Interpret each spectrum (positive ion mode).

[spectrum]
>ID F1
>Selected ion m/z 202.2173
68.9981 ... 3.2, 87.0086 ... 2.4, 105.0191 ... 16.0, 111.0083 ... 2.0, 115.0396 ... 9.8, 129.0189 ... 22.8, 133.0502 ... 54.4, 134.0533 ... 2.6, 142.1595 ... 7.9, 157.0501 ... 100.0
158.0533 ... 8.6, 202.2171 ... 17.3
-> Tentative composition C12H28NO+. The call may need more than this one scan. Much of the strong signal is not assigned to this ion. RT 8.9 min.

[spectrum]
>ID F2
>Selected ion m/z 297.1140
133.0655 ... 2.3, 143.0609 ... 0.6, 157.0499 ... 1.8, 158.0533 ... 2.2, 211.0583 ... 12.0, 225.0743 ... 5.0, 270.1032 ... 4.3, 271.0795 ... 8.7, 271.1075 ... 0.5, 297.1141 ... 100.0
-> Mass differences fit HCN to 270.1032. By mass alone: 143.0609 C9H7N2+. RT 8.9 min.

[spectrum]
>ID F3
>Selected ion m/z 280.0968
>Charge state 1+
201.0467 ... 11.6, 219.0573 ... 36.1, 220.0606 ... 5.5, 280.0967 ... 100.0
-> Tentative composition C18H16OP+. What was isolated is the M+1 isotope of that ion. RT 8.9 min.

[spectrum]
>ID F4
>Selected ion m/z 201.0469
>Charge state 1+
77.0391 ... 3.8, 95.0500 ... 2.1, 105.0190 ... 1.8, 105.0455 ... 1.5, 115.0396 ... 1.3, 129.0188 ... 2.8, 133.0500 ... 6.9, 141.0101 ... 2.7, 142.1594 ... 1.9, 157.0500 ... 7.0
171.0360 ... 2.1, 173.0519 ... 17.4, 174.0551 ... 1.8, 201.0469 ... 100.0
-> Mass differences fit CO to 173.0519, CH2O to 171.0360. Tentative composition C12H10OP+. This scan alone may not settle the call. RT 9.0 min.

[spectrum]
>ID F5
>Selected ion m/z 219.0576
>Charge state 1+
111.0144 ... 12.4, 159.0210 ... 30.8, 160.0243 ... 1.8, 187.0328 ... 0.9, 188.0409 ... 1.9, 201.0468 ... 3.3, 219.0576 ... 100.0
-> Mass differences fit H2O to 201.0468. Tentative composition C12H12O2P+. RT 9.0 min.

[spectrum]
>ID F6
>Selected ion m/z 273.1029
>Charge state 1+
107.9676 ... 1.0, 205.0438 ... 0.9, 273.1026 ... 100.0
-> Ion formula C18H13N2O+; adduct and structure open. This scan alone may not settle the call. RT 9.1 min.

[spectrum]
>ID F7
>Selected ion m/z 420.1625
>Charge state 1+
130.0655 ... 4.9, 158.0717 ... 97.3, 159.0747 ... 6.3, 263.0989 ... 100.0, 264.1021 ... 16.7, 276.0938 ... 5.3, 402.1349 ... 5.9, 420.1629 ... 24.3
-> By mass alone: 158.0717 C9H8N3+. Ranked ion formulas (unconfirmed): C20H27ClN5OS+ (score 0.14, explains 86%). RT 9.1 min.

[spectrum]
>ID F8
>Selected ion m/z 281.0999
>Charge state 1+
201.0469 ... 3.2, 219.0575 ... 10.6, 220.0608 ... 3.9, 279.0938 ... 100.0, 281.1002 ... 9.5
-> Ion formula C12H18NaO6+; adduct and structure open. Another ion of the same compound would help confirm this. Much of the strong signal is not assigned to this ion. RT 9.2 min.

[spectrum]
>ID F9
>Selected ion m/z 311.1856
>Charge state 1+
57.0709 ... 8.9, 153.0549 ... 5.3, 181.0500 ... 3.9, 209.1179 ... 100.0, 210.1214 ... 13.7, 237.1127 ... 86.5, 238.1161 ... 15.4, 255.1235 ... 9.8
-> Likely formula C17H26O5 ([M+H]+, ion C17H27O5+). Estimated probability 0.82. RT 9.4 min.

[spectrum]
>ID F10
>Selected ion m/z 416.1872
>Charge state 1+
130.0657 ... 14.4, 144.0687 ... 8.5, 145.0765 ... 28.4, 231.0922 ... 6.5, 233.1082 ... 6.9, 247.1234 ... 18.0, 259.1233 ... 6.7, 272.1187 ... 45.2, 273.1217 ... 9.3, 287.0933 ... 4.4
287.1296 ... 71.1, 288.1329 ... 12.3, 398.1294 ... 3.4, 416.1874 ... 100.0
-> By mass alone: 145.0765 C9H9N2+, 130.0657 C9H8N+. Commonly read as 130.0657 (indole methylene), though other structures fit. RT 9.4 min.

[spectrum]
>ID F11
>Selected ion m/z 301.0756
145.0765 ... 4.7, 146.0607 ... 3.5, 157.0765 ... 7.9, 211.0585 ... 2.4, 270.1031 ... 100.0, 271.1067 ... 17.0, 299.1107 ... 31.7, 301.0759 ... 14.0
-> Tentative composition C18H15NaOP+. Another ion of the same compound would help confirm this. RT 9.5 min.

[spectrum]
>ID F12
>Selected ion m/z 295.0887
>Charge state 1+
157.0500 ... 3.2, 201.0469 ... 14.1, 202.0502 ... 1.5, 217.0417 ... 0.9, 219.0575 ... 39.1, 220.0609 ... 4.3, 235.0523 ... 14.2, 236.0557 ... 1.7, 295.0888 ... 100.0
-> Likely O=P(Oc1ccccc1)(c1ccccc1)c1ccccc1 (C18H15O2P, [M+H]+). Estimated probability 0.74. RT 9.6 min.
Possible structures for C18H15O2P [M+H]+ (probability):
  O=P(Oc1ccccc1)(c1ccccc1)c1ccccc1 0.74
  not listed 0.26

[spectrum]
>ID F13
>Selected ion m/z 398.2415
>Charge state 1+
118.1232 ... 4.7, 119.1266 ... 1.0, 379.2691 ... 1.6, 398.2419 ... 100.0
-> Tentatively CC(C)(C)C(=O)Nc1cc(NC(=O)C(C)(C)C)cc(NC(=O)C(C)(C)C)c1 (C21H33N3O3, [M+Na]+). Another ion of the same compound would help confirm this. Estimated probability 0.69. RT 9.6 min.

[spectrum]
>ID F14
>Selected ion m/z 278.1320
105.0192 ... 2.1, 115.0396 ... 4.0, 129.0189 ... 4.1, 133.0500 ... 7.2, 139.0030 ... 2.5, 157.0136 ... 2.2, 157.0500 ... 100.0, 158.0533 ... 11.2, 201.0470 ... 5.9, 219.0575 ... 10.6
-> Likely Triethyl citrate, CCOC(=O)CC(O)(CC(=O)OCC)C(=O)OCC (C12H20O7, [M+H]+). What was isolated is the M+1 isotope of that ion. Estimated probability 0.85. RT 9.6 min.

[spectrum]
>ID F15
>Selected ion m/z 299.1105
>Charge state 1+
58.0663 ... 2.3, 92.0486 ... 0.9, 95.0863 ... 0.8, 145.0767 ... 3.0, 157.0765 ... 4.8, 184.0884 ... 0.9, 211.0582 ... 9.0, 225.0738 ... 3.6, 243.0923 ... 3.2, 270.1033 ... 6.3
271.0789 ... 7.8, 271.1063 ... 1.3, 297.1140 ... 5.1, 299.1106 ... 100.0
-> Mass differences fit C2H4 to 271.0789. Best structure, with high confidence: Triethyl citrate, CCOC(=O)CC(O)(CC(=O)OCC)C(=O)OCC (C12H20O7, [M+Na]+). RT 9.6 min.

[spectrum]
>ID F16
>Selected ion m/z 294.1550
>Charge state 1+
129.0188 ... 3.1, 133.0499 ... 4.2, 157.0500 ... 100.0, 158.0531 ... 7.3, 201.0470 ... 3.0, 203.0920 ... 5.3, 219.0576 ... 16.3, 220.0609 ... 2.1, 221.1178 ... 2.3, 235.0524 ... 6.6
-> Likely Triethyl citrate, CCOC(=O)CC(O)(CC(=O)OCC)C(=O)OCC (C12H20O7, [M+NH4]+). Estimated probability 0.83. RT 9.7 min.
Possible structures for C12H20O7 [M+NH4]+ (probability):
  Triethyl citrate, CCOC(=O)CC(O)(CC(=O)OCC)C(=O)OCC 0.83
  not listed 0.17

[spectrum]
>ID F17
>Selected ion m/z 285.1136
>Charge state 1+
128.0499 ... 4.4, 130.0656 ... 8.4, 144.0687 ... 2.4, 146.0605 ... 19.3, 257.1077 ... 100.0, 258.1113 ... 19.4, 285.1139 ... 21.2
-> Tentative composition C18H13N4+. RT 9.7 min.

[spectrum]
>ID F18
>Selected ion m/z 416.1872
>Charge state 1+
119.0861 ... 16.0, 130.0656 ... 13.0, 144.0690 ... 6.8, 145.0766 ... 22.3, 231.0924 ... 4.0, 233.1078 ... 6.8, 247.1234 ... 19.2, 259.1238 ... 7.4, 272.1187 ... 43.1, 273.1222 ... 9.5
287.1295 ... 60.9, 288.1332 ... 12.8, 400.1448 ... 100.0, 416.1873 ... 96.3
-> By mass alone: 145.0766 C9H9N2+, 130.0656 C9H8N+, 119.0861 C9H11+. RT 9.8 min.

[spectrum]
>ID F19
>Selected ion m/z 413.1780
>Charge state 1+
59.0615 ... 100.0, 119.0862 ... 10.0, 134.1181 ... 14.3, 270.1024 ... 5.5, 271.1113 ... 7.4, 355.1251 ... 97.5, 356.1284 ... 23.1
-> By mass alone: 134.1181 C6H16NO2+, 119.0862 C9H11+. RT 10.1 min.

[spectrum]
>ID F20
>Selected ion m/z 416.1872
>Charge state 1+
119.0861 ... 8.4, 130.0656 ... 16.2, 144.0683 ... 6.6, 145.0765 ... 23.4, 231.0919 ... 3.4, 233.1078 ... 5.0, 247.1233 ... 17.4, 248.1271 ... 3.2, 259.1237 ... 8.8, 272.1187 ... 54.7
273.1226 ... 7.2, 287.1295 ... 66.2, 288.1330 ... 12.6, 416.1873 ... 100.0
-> By mass alone: 145.0765 C9H9N2+, 130.0656 C9H8N+, 119.0861 C9H11+. Commonly read as 130.0656 (indole methylene), though other structures fit. RT 10.2 min.

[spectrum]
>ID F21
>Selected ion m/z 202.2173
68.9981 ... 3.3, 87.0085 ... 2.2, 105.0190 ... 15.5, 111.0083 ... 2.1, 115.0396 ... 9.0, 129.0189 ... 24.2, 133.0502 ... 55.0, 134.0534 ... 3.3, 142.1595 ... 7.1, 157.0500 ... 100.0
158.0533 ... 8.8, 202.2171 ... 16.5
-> Tentative composition C12H28NO+. The call may need more than this one scan. Much of the strong signal is not assigned to this ion. RT 10.2 min.

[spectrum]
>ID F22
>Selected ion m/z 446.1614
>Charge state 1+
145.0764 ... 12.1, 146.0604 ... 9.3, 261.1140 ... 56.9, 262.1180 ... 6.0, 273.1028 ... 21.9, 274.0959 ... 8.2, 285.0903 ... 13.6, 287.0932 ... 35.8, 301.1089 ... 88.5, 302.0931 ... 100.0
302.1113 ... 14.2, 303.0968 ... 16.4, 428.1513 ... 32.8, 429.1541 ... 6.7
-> Mass differences fit H2O to 428.1513. By mass alone: 146.0604 C9H8NO+, 145.0764 C9H9N2+. Ranked ion formulas (unconfirmed): C19H24N7O4S+ (score 0.09, explains 90%). RT 10.3 min.

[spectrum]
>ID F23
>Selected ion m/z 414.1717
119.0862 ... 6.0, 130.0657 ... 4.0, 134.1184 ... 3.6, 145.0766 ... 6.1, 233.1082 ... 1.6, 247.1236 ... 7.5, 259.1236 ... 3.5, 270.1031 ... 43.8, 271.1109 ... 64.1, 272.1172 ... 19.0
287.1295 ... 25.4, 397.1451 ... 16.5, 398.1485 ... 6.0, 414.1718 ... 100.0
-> Mass differences fit NH3 to 397.1451. By mass alone: 145.0766 C9H9N2+, 130.0657 C9H8N+, 119.0862 C9H11+. Ranked ion formulas (unconfirmed): C24H26ClN3Na+ (score 0.23, explains 83%). RT 10.3 min.

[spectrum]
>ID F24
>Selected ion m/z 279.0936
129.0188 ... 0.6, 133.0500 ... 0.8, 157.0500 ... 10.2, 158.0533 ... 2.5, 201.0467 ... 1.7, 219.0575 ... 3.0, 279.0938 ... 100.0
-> Mass differences fit C6H6 to 201.0467. Tentative composition C18H16OP+. RT 10.3 min.

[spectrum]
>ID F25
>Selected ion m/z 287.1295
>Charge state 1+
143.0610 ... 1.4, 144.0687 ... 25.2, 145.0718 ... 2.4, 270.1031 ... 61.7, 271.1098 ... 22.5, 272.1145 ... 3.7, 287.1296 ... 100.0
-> Mass differences fit NH3 to 270.1031. Tentative composition C18H15N4+. Estimated probability 0.67. RT 10.5 min.
Possible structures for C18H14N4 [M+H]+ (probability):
  Nc1ccc(-c2ccc(N)c3cccnc23)c2ncccc12 (in silico) 0.11
  not listed 0.89

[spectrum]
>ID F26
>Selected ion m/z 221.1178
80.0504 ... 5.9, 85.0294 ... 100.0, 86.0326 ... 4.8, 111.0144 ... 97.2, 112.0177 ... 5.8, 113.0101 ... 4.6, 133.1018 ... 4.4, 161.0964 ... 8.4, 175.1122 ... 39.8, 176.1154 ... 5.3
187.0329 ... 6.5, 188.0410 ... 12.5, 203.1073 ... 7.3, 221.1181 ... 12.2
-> Mass differences fit CH2O2 to 175.1122. Likely formula C13H16O3 ([M+H]+, ion C13H17O3+). Estimated probability 0.83. RT 10.7 min.

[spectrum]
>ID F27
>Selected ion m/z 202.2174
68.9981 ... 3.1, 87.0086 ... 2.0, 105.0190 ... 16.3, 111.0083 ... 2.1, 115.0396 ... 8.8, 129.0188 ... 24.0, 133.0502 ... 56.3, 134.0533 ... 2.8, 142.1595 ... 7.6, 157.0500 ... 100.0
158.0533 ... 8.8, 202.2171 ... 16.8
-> Tentative composition C12H28NO+. The call may need more than this one scan. Much of the strong signal is not assigned to this ion. RT 10.7 min.

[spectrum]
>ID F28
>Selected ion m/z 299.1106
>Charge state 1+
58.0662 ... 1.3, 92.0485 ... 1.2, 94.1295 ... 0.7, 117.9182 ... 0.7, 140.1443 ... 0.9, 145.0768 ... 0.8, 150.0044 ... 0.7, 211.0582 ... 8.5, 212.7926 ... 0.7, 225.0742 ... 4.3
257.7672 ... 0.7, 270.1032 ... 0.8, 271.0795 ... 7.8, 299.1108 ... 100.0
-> Mass differences fit C2H4 to 271.0795. Likely Triethyl citrate, CCOC(=O)CC(O)(CC(=O)OCC)C(=O)OCC (C12H20O7, [M+Na]+). This scan alone may not settle the call. Estimated probability 0.88. RT 10.7 min.
Possible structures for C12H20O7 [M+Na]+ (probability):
  Triethyl citrate, CCOC(=O)CC(O)(CC(=O)OCC)C(=O)OCC 0.88
  not listed 0.12

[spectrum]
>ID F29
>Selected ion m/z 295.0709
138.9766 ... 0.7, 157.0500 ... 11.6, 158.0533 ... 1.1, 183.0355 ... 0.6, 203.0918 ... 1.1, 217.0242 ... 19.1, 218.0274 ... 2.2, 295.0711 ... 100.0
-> Mass differences fit C6H6 to 217.0242. Likely Triphenylphosphine sulfide, S=P(c1ccccc1)(c1ccccc1)c1ccccc1 (C18H15PS, [M+H]+). Estimated probability 0.86. RT 10.8 min.
Possible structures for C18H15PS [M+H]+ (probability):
  Triphenylphosphine sulfide, S=P(c1ccccc1)(c1ccccc1)c1ccccc1 0.86
  not listed 0.14

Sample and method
Organism or sample type: Homo sapiens
Instrument: Q Exactive
Sample metadata: material: cultured cells
Project: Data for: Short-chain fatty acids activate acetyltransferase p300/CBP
